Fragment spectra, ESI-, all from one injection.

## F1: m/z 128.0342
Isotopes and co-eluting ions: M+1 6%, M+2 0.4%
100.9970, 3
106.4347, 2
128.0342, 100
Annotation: Tentative composition C5H6NO3-. This scan alone may not settle the call. RT = 13.5 min Energy setting: 30.

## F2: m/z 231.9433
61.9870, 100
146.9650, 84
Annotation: Reads as inorganic or metal-containing ion. Estimated probability 0.80. RT = 13.6 min Energy setting: 30.

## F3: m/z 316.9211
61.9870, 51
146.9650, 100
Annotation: Reads as salt cluster ion (N4O12Na3-). This scan alone may not settle the call. Estimated probability 0.89. RT = 13.4 min Energy setting: 30.

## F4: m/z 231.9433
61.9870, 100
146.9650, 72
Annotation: Reads as salt cluster ion (N3O9Na2-). Estimated probability 0.97. RT = 13.3 min Energy setting: 30.

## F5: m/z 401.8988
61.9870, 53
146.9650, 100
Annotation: Reads as salt cluster ion (N5O15Na4-). Estimated probability 0.97. RT = 13.6 min Energy setting: 30.

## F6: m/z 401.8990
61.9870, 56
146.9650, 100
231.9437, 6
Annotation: Reads as salt cluster ion (N5O15Na4-). Estimated probability 0.97. RT = 13.3 min Energy setting: 30.

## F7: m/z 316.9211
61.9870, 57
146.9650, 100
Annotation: Reads as salt cluster ion (N4O12Na3-). This scan alone may not settle the call. Estimated probability 0.91. RT = 13.4 min Energy setting: 30.

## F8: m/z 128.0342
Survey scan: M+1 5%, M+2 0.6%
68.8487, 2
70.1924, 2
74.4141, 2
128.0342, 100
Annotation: Tentative composition C5H6NO3-. This scan alone may not settle the call. RT = 13.3 min Energy setting: 30.

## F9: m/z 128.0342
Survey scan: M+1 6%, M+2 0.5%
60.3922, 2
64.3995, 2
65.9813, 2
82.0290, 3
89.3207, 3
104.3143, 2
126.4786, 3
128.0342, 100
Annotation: Tentative composition C5H6NO3-. This scan alone may not settle the call. RT = 13.6 min Energy setting: 30.

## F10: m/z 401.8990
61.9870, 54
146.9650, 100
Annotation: Reads as salt cluster ion (N5O15Na4-). Estimated probability 0.97. RT = 13.6 min Energy setting: 30.

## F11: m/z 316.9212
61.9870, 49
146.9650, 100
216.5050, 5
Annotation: Reads as salt cluster ion (N4O12Na3-). This scan alone may not settle the call. Estimated probability 0.89. RT = 13.1 min Energy setting: 30.

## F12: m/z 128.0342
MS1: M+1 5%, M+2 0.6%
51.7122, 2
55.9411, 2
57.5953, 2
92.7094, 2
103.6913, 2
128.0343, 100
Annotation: Tentative composition C5H6NO3-. This scan alone may not settle the call. RT = 13.6 min Energy setting: 30.

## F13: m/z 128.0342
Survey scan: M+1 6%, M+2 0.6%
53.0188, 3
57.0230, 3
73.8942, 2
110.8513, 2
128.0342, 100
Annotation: Tentative composition C5H6NO3-. This scan alone may not settle the call. RT = 13.3 min Energy setting: 30.

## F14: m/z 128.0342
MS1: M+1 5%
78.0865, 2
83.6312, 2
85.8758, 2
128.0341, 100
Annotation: Tentative composition C5H6NO3-. This scan alone may not settle the call. RT = 13.2 min Energy setting: 30.

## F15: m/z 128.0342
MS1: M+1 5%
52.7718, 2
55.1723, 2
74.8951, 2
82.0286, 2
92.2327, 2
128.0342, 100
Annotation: Tentative composition C5H6NO3-. This scan alone may not settle the call. RT = 13.4 min Energy setting: 30.

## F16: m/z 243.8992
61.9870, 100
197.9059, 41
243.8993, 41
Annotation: Reads as inorganic or metal-containing ion. This scan alone may not settle the call. Estimated probability 0.77. RT = 13.2 min Energy setting: 30.

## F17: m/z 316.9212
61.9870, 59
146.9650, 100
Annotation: Reads as salt cluster ion (N4O12Na3-). This scan alone may not settle the call. Estimated probability 0.89. RT = 13.3 min Energy setting: 30.

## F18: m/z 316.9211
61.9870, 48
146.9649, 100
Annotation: Reads as salt cluster ion (N4O12Na3-). This scan alone may not settle the call. Estimated probability 0.87. RT = 13.5 min Energy setting: 30.

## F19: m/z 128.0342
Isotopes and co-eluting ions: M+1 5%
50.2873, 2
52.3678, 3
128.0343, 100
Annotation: Tentative composition C5H6NO3-. This scan alone may not settle the call. RT = 13.5 min Energy setting: 30.

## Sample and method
Sample origin: Arabidopsis thaliana
Acquired on: Thermo Q Exactive HF hybrid Orbitrap
Run details: method: HILIC amide, negative mode; material: plant tissue
Study: Arabidopsis Nit1 knockout metabolomics
Accession: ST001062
